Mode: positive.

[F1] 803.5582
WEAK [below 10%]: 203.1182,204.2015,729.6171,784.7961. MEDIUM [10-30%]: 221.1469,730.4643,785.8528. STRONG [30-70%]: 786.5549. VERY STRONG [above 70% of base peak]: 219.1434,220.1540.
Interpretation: Ion formula probably C48H73N4O6+. What was isolated is the M+2 isotope of that ion. Observed at 878 s.

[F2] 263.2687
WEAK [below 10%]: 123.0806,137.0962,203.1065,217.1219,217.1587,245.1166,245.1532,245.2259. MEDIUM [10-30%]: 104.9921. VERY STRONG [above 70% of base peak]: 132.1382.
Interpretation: Ion formula probably C14H35N2O2+. (p = 0.74). Observed at 776 s.
Peaks: m/z 132.1382 C7H18NO+ (loss of C7H17NO)

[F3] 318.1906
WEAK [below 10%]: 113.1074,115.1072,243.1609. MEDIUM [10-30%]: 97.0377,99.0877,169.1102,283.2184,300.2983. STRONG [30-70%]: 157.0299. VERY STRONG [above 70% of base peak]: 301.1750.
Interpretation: Composition C15H28NO6+; not identified further. This scan alone may not settle the call. Some main peaks are unassigned, so the spectrum may be mixed. Observed at 730 s.

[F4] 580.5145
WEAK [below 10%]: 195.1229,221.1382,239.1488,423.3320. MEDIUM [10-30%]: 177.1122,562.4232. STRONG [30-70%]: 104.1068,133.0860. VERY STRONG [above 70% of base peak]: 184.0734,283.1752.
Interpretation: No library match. No confident formula. Low-mass fragments fit 133.0860 C6H13O3+, 104.1068 C5H14NO+. Often a marker: 133.0860 (polyethylene glycol unit), 104.1068 (choline); isomers are possible. Observed at 806 s.

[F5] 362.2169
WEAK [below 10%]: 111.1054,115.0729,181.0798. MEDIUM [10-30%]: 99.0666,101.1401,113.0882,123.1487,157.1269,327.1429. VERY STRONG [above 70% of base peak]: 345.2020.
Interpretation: Composition C17H32NO7+; not identified further. This scan alone may not settle the call. Observed at 743 s.

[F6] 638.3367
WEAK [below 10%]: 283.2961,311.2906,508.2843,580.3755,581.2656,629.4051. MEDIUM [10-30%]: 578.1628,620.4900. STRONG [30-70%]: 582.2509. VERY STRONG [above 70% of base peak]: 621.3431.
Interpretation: Ion formula probably C33H54NO7P2+. Another ion of the same compound would help confirm this. Some main peaks are unassigned, so the spectrum may be mixed. Observed at 736 s.

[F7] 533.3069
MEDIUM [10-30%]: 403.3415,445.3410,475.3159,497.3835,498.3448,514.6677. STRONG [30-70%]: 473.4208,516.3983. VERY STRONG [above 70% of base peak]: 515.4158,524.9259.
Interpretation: Ion formula probably C28H46NaO8+. This scan alone may not settle the call. Some main peaks are unassigned, so the spectrum may be mixed. Observed at 799 s.

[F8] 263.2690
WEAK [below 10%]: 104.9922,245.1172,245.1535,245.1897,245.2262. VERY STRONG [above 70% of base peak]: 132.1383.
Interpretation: Ion formula probably C14H35N2O2+. (p = 0.74). Observed at 883 s.
Peaks: m/z 132.1383 C7H18NO+ (loss of C7H17NO)

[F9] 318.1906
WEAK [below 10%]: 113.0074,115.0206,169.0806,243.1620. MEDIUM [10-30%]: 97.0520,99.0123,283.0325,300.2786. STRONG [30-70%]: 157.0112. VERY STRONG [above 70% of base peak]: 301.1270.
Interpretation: Composition C15H28NO6+; not identified further. This scan alone may not settle the call. Some main peaks are unassigned, so the spectrum may be mixed. Observed at 764 s.

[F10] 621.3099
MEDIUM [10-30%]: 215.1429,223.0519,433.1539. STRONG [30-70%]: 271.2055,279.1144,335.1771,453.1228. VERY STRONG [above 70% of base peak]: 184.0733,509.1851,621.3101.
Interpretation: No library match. Formula candidates: C33H51O7P2+, score 0.21. Observed at 747 s.

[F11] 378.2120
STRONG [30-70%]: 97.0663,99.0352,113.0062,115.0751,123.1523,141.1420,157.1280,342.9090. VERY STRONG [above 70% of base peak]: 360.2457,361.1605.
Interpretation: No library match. No confident formula. Low-mass fragments fit 115.0751 C6H11O2+. Observed at 726 s.

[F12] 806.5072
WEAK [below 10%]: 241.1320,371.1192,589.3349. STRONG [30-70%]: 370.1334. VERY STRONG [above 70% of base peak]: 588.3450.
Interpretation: Ion C48H69N3NaO6+, likely [M+Na]+ of C48H69N3O6; structure open. Likely class: Benzene and substituted derivatives. This scan alone may not settle the call. (p = 0.75). Observed at 878 s.
Possible structures for C48H69N3O6 [M+Na]+ (probability): 30% Irganox 3114, CC(C)(C)c1cc(Cn2c(=O)n(Cc3cc(C(C)(C)C)c(O)c(C(C)(C)C)c3)c(=O)n(Cc3cc(C(C)(C)C)c(O)c(C(C)(C)C)c3)c2=O)cc(C(C)(C)C)c1O; 70% something else
Peaks: m/z 370.1334 C26H16N3+; m/z 241.1320 C13H18N2NaO+

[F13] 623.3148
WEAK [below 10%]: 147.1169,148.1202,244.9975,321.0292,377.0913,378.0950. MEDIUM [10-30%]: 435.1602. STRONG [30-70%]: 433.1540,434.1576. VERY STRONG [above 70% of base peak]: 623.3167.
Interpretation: Ion formula probably C33H51O7P2+. What was isolated is the M+2 isotope of that ion. Observed at 739 s.

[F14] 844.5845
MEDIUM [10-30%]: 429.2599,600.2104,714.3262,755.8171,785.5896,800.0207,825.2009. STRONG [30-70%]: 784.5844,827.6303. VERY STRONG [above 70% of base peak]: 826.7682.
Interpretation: Ion formula probably C49H83NO8P+. Observed at 879 s.

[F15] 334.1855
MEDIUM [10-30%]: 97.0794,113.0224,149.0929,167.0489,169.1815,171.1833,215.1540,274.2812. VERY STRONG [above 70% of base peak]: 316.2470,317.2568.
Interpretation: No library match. No confident formula. Observed at 792 s.

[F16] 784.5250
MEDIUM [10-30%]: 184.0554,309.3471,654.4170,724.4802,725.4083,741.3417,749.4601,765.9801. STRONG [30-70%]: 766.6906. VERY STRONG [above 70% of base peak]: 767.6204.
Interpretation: Ion formula probably C46H75NO7P+. This scan alone may not settle the call. Some main peaks are unassigned, so the spectrum may be mixed. Observed at 873 s.

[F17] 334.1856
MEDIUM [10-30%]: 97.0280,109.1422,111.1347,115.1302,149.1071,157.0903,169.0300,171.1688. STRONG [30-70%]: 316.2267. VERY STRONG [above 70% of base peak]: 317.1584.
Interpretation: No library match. No confident formula. Precursor loses NH3 to 317.1584. Low-mass fragments fit 149.1071 C9H13N2+. Observed at 762 s.

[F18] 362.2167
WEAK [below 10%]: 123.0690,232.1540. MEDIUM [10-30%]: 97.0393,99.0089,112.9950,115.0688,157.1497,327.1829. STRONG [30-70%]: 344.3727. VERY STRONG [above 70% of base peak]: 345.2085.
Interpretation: Composition C17H32NO7+; not identified further. This scan alone may not settle the call. Observed at 716 s.

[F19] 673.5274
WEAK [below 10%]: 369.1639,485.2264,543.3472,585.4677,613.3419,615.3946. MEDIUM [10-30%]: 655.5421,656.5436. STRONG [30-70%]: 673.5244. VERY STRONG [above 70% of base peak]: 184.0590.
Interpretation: Ion formula probably C37H74N2O6P+. This scan alone may not settle the call. Observed at 849 s.

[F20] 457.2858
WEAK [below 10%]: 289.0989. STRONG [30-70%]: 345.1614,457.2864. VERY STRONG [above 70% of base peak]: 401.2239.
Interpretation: Ion C28H42O3P+, likely [M+H]+ of C28H41O3P; structure open. (p = 0.71). Observed at 748 s.
Possible structures for C28H41O3P [M+H]+ (probability): 27% CC(C)(C)c1cc(C(C)(C)C)c2op(O)oc3c(C(C)(C)C)cc(C(C)(C)C)cc3c2c1; 73% something else
Peaks: m/z 457.2864 C28H42O3P+ (precursor); m/z 401.2239 C24H34O3P+ (loss of C4H8); m/z 345.1614 C20H26O3P+ (loss of C8H16)

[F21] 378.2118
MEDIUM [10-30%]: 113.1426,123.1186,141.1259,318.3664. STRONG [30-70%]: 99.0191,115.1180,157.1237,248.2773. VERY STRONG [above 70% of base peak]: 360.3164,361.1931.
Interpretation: Ion formula probably C17H32NO8+. This scan alone may not settle the call. Observed at 823 s.

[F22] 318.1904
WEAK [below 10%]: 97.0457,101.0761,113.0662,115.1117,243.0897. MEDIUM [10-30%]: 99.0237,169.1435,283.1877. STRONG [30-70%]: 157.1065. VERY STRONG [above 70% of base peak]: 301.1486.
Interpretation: Composition C15H28NO6+; not identified further. This scan alone may not settle the call. Some main peaks are unassigned, so the spectrum may be mixed. Observed at 825 s.

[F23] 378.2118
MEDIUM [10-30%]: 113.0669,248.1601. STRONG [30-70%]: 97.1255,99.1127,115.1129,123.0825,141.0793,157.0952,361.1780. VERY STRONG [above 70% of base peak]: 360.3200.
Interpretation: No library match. No confident formula. Observed at 776 s.

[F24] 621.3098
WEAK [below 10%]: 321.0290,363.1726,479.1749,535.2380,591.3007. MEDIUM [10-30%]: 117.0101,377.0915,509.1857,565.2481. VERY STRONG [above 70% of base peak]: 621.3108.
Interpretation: Ion C33H51O7P2+, likely [M+H]+ of C33H50O7P2; structure open. This scan alone may not settle the call. (p = 0.87). Observed at 781 s.
Possible structures for C33H50O7P2 [M+H]+ (probability): 29% CC(C)(C)c1ccc(OP2OCC3(CO2)COP(=O)(Oc2ccc(C(C)(C)C)cc2C(C)(C)C)OC3)c(C(C)(C)C)c1; 3% CC(C)(C)c1ccc(OP2(=O)OCC3(CO2)COP(=O)(c2ccc(C(C)(C)C)cc2C(C)(C)C)OC3)c(C(C)(C)C)c1 (in silico); 68% something else
Peaks: m/z 621.3108 C33H51O7P2+ (precursor); m/z 591.3007 C32H49O6P2+ (loss of CH2O); m/z 565.2481 C29H43O7P2+ (loss of C4H8); m/z 535.2380 C28H41O6P2+ (loss of C5H10O); m/z 509.1857 C25H35O7P2+ (loss of C8H16); m/z 479.1749 C24H33O6P2+ (loss of C9H18O); m/z 377.0915 C15H23O7P2+; m/z 363.1726 C20H28O4P+; m/z 321.0290 C11H15O7P2+

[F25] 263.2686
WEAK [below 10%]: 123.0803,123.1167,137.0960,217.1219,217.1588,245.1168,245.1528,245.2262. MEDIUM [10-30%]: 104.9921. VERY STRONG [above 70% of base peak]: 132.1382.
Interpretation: Ion formula probably C14H35N2O2+. (p = 0.74). Observed at 825 s.
Peaks: m/z 132.1382 C7H18NO+ (loss of C7H17NO)

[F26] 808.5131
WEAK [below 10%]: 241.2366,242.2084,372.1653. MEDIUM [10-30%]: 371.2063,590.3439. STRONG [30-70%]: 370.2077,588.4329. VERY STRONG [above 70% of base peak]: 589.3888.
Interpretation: Ion formula probably C48H69N3NaO6+. What was isolated is the M+2 isotope of that ion. (p = 0.54). Observed at 874 s.

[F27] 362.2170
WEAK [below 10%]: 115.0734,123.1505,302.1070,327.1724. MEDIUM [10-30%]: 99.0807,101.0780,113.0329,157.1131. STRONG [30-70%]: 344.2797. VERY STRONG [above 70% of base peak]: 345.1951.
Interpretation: Composition C17H32NO7+; not identified further. This scan alone may not settle the call. Observed at 801 s.

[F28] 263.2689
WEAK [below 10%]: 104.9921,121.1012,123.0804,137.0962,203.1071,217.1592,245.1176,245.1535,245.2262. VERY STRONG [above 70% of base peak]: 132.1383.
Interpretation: Ion formula probably C14H35N2O2+. (p = 0.74). Observed at 857 s.
Peaks: m/z 132.1383 C7H18NO+ (loss of C7H17NO)

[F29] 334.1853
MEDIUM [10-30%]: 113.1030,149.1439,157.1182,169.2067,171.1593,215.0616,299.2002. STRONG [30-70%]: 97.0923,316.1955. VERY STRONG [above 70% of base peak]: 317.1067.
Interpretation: Composition C15H28NO7+; not identified further. This scan alone may not settle the call. Some main peaks are unassigned, so the spectrum may be mixed. Observed at 731 s.

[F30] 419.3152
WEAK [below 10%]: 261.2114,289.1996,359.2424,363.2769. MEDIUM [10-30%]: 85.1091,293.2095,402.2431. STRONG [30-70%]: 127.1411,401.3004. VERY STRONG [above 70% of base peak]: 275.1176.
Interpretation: Ion formula probably C26H43O4+. Some main peaks are unassigned, so the spectrum may be mixed. Observed at 812 s.

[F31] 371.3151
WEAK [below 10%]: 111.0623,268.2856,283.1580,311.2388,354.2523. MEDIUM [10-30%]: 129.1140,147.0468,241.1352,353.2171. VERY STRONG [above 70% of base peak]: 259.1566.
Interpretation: Ion formula probably C22H43O4+. This scan alone may not settle the call. Some main peaks are unassigned, so the spectrum may be mixed. Observed at 724 s.

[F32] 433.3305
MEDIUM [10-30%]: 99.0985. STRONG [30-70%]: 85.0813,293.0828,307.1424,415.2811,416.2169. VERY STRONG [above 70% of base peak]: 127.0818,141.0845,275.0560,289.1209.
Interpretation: Ion formula probably C27H45O4+. Some main peaks are unassigned, so the spectrum may be mixed. Observed at 853 s.

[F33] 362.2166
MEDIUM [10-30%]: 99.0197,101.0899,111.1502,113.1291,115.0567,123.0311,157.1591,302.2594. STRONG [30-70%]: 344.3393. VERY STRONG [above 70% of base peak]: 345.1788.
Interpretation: Composition C17H32NO7+; not identified further. This scan alone may not settle the call. Observed at 856 s.

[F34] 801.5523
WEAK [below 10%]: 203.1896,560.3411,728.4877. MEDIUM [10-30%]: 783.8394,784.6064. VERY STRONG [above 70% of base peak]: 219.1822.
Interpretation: [M+NH4]+ of C48H69N3O6; a weak lead is Irganox 3114, CC(C)(C)c1cc(Cn2c(=O)n(Cc3cc(C(C)(C)C)c(O)c(C(C)(C)C)c3)c(=O)n(Cc3cc(C(C)(C)C)c(O)c(C(C)(C)C)c3)c2=O)cc(C(C)(C)C)c1O or something close to it. This scan alone may not settle the call. (p = 0.67). Observed at 875 s.
Possible structures for C48H69N3O6 [M+NH4]+ (probability): 28% Irganox 3114, CC(C)(C)c1cc(Cn2c(=O)n(Cc3cc(C(C)(C)C)c(O)c(C(C)(C)C)c3)c(=O)n(Cc3cc(C(C)(C)C)c(O)c(C(C)(C)C)c3)c2=O)cc(C(C)(C)C)c1O; 72% something else
Peaks: m/z 728.4877 C46H66NO6+ (loss of C2H7N3); m/z 219.1822 C9H23N4O2+

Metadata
Species: Homo sapiens
Mass spectrometer: LTQ Velos ETD
Method: LC-MS/MS lipidomics positive mode
Clinical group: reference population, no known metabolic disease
Material: blood plasma
Dataset: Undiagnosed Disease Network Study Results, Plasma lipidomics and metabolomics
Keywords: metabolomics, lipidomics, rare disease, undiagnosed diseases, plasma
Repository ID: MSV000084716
